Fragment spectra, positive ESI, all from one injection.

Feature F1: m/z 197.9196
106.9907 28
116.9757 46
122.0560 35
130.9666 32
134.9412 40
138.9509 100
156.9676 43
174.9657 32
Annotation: Likely inorganic or metal-containing ion. Eluted at 2.4 min.

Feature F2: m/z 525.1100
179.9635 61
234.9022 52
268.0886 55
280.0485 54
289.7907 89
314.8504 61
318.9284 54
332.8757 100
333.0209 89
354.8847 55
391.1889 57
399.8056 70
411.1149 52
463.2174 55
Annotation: Likely inorganic or metal-containing ion. Eluted at 3.5 min.

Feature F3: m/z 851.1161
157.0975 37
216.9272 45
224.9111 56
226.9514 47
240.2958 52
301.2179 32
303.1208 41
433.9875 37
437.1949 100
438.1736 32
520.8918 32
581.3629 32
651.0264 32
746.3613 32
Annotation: Best ion formula, uncertain: C46H40Cl4NaO2S2+. This ion alone may not settle the call. Eluted at 5.8 min.

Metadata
Instrument: maXis
Study design: A library of natural product phytochemical standards was analysed by LC-MS/MS to build spectral library entries. Each well holds a pooled mixture of compounds from one library plate row, with no biological comparison.
Material: 8,8-Dimethyl-10H-pyrano[2,3-f]chromen-2,9-dione
Method: Bruker maXis qTOF, C18, positive ESI, data-dependent MS/MS
Extract: methanol
Run type: standard
Study: Pretwick Phytochemical Library (NIH)
Repository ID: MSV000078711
